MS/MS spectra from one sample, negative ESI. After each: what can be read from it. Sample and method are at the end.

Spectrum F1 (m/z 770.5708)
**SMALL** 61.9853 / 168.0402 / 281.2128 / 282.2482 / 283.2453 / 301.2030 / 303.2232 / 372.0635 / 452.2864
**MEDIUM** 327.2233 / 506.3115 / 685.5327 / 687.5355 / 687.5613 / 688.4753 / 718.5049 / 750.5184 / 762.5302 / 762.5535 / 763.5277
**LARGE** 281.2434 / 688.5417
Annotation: Tentative composition C43H81NO8P-. Observed at 0.7 min.

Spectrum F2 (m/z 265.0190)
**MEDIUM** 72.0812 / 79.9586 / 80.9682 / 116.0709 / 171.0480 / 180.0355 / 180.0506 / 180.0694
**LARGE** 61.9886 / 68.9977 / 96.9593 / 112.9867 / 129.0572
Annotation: Unassigned. Observed at 0.6 min.

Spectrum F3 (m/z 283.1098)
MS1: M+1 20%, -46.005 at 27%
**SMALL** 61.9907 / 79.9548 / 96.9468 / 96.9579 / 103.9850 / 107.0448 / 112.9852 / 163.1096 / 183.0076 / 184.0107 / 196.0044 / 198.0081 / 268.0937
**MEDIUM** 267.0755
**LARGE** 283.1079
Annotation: Tentative composition C16H15N2O3-. This scan alone may not settle the call. Observed at 0.5 min.

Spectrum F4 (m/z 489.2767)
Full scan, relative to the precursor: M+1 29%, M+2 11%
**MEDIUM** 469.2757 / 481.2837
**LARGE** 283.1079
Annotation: C28H42O5P-; most likely C28H43O5P as [M-H]-. No structure assigned. This scan alone may not settle the call. Observed at 0.4 min.
Peak formulas, by exact mass: m/z 283.1079 C14H20O4P-

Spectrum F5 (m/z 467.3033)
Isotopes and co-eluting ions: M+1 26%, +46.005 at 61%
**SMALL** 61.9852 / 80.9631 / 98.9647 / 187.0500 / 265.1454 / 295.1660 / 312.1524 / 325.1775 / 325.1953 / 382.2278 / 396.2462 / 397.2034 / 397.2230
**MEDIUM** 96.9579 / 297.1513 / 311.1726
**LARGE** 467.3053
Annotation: Tentative composition C27H45O4S-. The selected precursor is its M+2 isotope peak. Observed at 0.4 min.

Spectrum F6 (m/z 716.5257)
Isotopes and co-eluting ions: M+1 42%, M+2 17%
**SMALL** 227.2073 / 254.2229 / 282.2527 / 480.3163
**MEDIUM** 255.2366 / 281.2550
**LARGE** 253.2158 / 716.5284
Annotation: C39H75NO8P-; most likely C39H76NO8P as [M-H]-. No structure assigned. Likely class: Glycerophospholipids. Observed at 0.6 min.
Peak formulas, by exact mass: m/z 716.5284 C39H75NO8P- (precursor); m/z 253.2158 C16H29O2-

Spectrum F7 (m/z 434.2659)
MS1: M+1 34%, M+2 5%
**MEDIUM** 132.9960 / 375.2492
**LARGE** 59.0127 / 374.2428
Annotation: Tentative composition C23H36N3O5-. Likely class: Benzene and substituted derivatives. Observed at 0.5 min.
Peak formulas, by exact mass: m/z 374.2428 C21H32N3O3- loss of C2H4O2

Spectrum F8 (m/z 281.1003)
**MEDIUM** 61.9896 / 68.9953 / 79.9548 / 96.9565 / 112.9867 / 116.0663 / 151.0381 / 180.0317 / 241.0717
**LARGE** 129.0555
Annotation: Unassigned. The spectrum may be mixed. Observed at 0.6 min.

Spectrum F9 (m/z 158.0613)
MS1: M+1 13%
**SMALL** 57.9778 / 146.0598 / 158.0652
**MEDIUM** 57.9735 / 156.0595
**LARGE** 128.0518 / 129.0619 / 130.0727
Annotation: C10H8NO-; most likely C10H9NO as [M-H]-. No structure assigned. Some main peaks are unassigned, so the spectrum may be mixed. Observed at 0.5 min.

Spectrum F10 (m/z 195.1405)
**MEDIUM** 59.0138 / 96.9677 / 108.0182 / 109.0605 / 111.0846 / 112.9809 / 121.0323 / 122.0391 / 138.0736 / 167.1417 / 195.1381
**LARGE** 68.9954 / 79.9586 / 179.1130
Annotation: C12H19O2-; most likely C12H20O2 as [M-H]-. No structure assigned. Some main peaks are unassigned, so the spectrum may be mixed. Observed at 0.5 min.

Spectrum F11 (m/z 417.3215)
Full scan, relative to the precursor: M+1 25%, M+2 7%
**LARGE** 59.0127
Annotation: Ion formula C23H45O6-; adduct and structure open. This scan alone may not settle the call. Observed at 0.6 min.
Peak formulas, by exact mass: m/z 59.0127 C2H3O2-

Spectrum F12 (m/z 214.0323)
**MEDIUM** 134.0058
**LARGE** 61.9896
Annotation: Tentative formulas, best first: C6H7F3NO4- (score 0.16, explains 61%). Observed at 0.6 min.

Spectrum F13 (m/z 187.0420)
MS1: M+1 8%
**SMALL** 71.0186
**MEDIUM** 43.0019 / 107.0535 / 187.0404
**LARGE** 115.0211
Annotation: Tentative formulas, best first: C8H11O3S- (score 0.35, explains 69%). Observed at 0.5 min.

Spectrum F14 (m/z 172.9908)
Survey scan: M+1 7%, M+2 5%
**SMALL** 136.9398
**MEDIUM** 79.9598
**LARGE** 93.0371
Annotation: Ion formula C6H5O4S-; adduct and structure open. This scan alone may not settle the call. Some main peaks are unassigned, so the spectrum may be mixed. Observed at 0.4 min.

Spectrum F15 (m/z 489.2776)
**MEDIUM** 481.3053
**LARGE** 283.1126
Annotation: C28H42O5P-; most likely C28H43O5P as [M-H]-. No structure assigned. This scan alone may not settle the call. Observed at 0.4 min.
Peak formulas, by exact mass: m/z 283.1126 C14H20O4P-

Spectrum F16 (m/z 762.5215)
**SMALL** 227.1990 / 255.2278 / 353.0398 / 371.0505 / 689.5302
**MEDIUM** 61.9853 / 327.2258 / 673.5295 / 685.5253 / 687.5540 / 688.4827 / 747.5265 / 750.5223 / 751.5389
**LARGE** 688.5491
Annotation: Tentative composition C40H77NO10P-. This scan alone may not settle the call. Observed at 0.7 min.

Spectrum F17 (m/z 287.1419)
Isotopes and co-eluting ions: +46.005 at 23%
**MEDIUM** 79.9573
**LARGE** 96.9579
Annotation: Tentative composition C16H19N2O3-. This scan alone may not settle the call. Some main peaks are unassigned, so the spectrum may be mixed. Observed at 0.5 min.

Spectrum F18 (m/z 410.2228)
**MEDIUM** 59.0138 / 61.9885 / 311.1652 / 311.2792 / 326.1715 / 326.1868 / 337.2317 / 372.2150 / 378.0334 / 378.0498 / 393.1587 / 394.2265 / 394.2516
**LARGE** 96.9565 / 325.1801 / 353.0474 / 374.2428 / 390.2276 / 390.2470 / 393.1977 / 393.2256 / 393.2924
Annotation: Tentative composition C21H33ClN3O3-. Another ion of the same compound would help confirm this. Observed at 0.5 min.

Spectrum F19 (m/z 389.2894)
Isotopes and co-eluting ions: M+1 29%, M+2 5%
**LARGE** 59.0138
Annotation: Tentative composition C21H41O6-. This scan alone may not settle the call. Observed at 0.6 min.
Peak formulas, by exact mass: m/z 59.0138 C2H3O2-

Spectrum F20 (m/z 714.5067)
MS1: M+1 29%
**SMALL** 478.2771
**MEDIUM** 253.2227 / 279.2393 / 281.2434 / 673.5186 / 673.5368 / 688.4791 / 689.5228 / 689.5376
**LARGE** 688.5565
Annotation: Tentative composition C39H73NO8P-. Some main peaks are unassigned, so the spectrum may be mixed. Observed at 0.7 min.

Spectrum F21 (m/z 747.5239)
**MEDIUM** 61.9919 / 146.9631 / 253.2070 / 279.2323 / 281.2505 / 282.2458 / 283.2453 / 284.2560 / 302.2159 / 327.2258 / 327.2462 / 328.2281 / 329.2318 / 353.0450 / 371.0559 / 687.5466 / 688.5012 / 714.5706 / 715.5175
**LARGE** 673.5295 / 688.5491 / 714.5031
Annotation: Tentative composition C40H76O10P-. This scan alone may not settle the call. The spectrum may be mixed. Observed at 0.7 min.

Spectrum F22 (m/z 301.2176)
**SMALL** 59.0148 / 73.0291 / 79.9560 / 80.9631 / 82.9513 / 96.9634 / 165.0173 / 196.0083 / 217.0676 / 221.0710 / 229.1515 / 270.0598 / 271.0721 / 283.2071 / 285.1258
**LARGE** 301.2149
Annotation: Tentative composition C20H29O2-. Observed at 0.5 min.

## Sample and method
Organism: Homo sapiens
MS platform: ABI Sciex 6600 TripleTOF
Genotype: circLARP2 knockout
Material: Cultured cells
Strain: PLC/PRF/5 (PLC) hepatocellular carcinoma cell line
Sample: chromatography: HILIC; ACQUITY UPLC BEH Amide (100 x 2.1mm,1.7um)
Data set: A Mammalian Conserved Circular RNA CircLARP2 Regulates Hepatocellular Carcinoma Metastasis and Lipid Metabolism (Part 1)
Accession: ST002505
